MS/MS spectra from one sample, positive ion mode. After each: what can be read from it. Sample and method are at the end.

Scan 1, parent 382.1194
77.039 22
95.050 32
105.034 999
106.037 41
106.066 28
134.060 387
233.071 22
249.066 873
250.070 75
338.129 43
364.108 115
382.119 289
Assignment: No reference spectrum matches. No formula scored well. Eluted at 50.3 min.

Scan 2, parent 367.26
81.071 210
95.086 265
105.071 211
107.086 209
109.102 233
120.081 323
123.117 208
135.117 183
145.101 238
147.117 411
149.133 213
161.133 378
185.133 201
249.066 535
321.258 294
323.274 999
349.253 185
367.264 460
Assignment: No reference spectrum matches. No formula scored well. By mass alone: 161.133 C12H17+, 149.133 C11H17+, 147.117 C11H15+, 145.101 C11H13+, 135.117 C10H15+, 123.117 C9H15+, 120.081 C8H10N+, 109.102 C8H13+, 107.086 C8H11+, 105.071 C8H9+. Eluted at 50.3 min.

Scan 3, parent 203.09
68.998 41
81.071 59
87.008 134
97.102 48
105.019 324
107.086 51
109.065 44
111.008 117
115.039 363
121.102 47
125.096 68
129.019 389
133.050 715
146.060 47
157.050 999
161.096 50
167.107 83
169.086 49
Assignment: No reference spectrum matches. No formula scored well. By mass alone: 157.050 C7H9O4+, 133.050 C5H9O4+, 129.019 C5H5O4+, 125.096 C8H13O+, 115.039 C5H7O3+. Eluted at 49.8 min.

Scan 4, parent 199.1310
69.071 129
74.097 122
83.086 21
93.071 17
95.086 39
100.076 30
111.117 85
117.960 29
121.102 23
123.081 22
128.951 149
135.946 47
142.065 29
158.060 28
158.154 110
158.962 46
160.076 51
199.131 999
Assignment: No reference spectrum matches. No formula scored well. By mass alone: 123.081 C8H11O+. Eluted at 49.8 min.

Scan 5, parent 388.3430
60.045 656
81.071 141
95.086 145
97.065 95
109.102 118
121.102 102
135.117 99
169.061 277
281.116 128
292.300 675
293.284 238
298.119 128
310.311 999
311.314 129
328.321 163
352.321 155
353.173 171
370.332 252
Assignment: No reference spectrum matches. No formula scored well. By mass alone: 169.061 C7H9N2O3+, 135.117 C10H15+, 121.102 C9H13+, 109.102 C8H13+, 97.065 C6H9O+, 95.086 C7H11+. Eluted at 50.2 min.

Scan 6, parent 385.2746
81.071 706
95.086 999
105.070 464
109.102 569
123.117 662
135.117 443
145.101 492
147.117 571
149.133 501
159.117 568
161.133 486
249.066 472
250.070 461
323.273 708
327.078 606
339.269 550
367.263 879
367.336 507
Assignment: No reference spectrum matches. No formula scored well. By mass alone: 161.133 C12H17+, 159.117 C12H15+, 149.133 C11H17+, 147.117 C11H15+, 145.101 C11H13+, 135.117 C10H15+, 123.117 C9H15+, 109.102 C8H13+, 105.070 C8H9+, 95.086 C7H11+. Eluted at 49.8 min.

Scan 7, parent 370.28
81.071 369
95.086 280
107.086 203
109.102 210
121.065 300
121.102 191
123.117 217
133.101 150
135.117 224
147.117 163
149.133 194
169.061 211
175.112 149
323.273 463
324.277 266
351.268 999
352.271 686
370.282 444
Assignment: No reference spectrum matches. No formula scored well. By mass alone: 169.061 C7H9N2O3+, 149.133 C11H17+, 147.117 C11H15+, 135.117 C10H15+, 133.101 C10H13+, 123.117 C9H15+, 121.102 C9H13+, 121.065 C8H9O+, 109.102 C8H13+, 107.086 C8H11+, 95.086 C7H11+. Eluted at 50.0 min.

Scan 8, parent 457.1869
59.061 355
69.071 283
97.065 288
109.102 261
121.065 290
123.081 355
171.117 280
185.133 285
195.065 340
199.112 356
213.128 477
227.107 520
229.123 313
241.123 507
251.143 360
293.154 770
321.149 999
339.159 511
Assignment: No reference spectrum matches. No formula scored well. By mass alone: 171.117 C13H15+, 123.081 C8H11O+, 121.065 C8H9O+, 109.102 C8H13+, 97.065 C6H9O+. Eluted at 50.0 min.

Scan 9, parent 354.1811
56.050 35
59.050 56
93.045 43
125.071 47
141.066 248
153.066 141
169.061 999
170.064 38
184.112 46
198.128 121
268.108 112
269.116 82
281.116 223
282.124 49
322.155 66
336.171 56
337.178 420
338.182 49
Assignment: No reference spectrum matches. No formula scored well. By mass alone: 169.061 C7H9N2O3+, 153.066 C7H9N2O2+, 141.066 C6H9N2O2+. Eluted at 50.3 min.

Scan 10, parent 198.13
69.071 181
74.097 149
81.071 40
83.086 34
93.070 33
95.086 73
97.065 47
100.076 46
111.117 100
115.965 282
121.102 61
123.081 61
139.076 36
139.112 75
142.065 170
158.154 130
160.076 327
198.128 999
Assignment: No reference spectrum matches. No formula scored well. By mass alone: 121.102 C9H13+, 111.117 C8H15+, 95.086 C7H11+, 93.070 C7H9+. Eluted at 49.9 min.

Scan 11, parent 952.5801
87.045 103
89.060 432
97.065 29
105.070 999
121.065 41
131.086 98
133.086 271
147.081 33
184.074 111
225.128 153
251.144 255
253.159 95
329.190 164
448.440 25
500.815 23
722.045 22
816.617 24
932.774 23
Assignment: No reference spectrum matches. No formula scored well. By mass alone: 133.086 C6H13O3+, 131.086 C10H11+, 105.070 C8H9+. Eluted at 49.8 min.

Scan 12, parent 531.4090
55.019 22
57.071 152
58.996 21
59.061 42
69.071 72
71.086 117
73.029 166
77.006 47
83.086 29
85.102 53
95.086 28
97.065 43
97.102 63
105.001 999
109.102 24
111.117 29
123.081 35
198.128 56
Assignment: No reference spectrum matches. No formula scored well. By mass alone: 97.102 C7H13+, 85.102 C6H13+. Eluted at 50.4 min.

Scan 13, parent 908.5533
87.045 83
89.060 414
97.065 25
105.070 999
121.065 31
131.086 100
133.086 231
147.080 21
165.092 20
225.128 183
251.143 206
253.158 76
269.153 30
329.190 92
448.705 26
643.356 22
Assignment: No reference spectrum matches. No formula scored well. By mass alone: 133.086 C6H13O3+, 131.086 C10H11+, 105.070 C8H9+, 89.060 C4H9O2+, 87.045 C4H7O2+. Eluted at 50.1 min.

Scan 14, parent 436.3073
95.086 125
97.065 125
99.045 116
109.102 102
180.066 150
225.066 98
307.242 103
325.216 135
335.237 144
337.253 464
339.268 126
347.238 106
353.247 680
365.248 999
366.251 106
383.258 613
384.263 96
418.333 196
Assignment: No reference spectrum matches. No formula scored well. By mass alone: 109.102 C8H13+, 97.065 C6H9O+. Eluted at 50.3 min.

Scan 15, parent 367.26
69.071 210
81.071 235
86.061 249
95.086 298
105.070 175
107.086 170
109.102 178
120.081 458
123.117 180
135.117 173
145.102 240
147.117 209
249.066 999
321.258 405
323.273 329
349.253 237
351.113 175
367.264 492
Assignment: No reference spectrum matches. No formula scored well. By mass alone: 147.117 C11H15+, 145.102 C11H13+, 135.117 C10H15+, 123.117 C9H15+, 120.081 C8H10N+, 109.102 C8H13+, 107.086 C8H11+, 105.070 C8H9+, 95.086 C7H11+. Eluted at 49.8 min.

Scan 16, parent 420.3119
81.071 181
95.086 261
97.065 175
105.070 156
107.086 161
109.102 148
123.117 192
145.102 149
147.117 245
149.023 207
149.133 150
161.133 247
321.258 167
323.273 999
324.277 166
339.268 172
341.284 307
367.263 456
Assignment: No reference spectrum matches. No formula scored well. By mass alone: 161.133 C12H17+, 149.133 C11H17+, 147.117 C11H15+, 145.102 C11H13+, 123.117 C9H15+, 109.102 C8H13+, 107.086 C8H11+, 105.070 C8H9+, 97.065 C6H9O+, 95.086 C7H11+. Eluted at 49.8 min.

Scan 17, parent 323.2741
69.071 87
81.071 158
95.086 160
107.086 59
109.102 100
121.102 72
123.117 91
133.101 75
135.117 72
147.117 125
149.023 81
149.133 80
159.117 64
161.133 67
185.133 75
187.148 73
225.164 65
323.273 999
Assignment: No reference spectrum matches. No formula scored well. By mass alone: 161.133 C12H17+, 159.117 C12H15+, 149.133 C11H17+, 147.117 C11H15+, 135.117 C10H15+, 133.101 C10H13+, 123.117 C9H15+, 121.102 C9H13+, 109.102 C8H13+, 107.086 C8H11+, 95.086 C7H11+. Eluted at 50.0 min.

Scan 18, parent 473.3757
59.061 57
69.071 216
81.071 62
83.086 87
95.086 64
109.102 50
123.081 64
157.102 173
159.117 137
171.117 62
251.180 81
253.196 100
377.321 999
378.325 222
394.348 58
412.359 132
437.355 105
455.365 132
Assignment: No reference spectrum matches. No formula scored well. By mass alone: 171.117 C13H15+, 159.117 C12H15+, 157.102 C12H13+, 123.081 C8H11O+. Eluted at 49.9 min.

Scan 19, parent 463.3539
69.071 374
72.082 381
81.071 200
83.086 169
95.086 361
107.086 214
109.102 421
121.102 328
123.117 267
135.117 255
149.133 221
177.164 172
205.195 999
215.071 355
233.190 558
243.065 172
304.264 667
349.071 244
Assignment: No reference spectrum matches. No formula scored well. By mass alone: 149.133 C11H17+, 135.117 C10H15+, 123.117 C9H15+, 121.102 C9H13+, 109.102 C8H13+, 107.086 C8H11+, 95.086 C7H11+. Eluted at 49.9 min.

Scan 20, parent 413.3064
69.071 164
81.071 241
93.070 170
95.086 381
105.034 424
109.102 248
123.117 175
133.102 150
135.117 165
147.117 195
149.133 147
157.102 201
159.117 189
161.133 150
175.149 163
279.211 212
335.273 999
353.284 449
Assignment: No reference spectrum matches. No formula scored well. By mass alone: 161.133 C12H17+, 159.117 C12H15+, 157.102 C12H13+, 149.133 C11H17+, 147.117 C11H15+, 135.117 C10H15+, 133.102 C10H13+, 123.117 C9H15+, 109.102 C8H13+, 95.086 C7H11+, 93.070 C7H9+. Eluted at 50.1 min.

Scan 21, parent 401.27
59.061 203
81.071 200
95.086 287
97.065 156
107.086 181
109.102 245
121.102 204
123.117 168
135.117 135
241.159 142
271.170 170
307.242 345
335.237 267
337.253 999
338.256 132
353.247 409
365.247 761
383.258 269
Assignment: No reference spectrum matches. No formula scored well. By mass alone: 135.117 C10H15+, 123.117 C9H15+, 121.102 C9H13+, 109.102 C8H13+, 107.086 C8H11+, 97.065 C6H9O+, 95.086 C7H11+. Eluted at 50.4 min.

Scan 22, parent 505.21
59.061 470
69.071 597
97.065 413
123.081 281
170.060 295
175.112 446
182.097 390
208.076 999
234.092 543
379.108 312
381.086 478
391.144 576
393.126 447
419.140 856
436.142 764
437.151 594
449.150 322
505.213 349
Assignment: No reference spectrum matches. No formula scored well. By mass alone: 123.081 C8H11O+, 97.065 C6H9O+. Eluted at 49.9 min.

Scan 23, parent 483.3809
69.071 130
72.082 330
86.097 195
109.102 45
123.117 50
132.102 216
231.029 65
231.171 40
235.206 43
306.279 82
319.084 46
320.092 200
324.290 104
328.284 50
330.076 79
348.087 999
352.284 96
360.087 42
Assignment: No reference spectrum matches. No formula scored well. By mass alone: 132.102 C6H14NO2+, 123.117 C9H15+. Eluted at 50.1 min.

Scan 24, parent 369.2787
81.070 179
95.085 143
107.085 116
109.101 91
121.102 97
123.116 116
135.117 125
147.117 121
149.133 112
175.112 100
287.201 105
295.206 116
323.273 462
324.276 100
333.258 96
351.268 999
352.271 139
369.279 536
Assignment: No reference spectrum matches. No formula scored well. By mass alone: 149.133 C11H17+, 147.117 C11H15+, 135.117 C10H15+, 121.102 C9H13+, 95.085 C7H11+, 81.070 C6H9+. Eluted at 50.3 min.

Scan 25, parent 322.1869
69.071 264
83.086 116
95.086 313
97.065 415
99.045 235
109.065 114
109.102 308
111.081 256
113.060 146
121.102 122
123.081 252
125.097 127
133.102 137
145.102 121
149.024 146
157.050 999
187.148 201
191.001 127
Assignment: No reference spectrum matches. No formula scored well. By mass alone: 125.097 C8H13O+, 121.102 C9H13+, 113.060 C6H9O2+, 111.081 C7H11O+, 109.102 C8H13+, 109.065 C7H9O+, 97.065 C6H9O+. Eluted at 49.8 min.

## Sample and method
Sample origin: Aspergillus terreus
Acquired on: Q Exactive
Dataset: FAC-MS A terreus
Tags: FAC-MS
MassIVE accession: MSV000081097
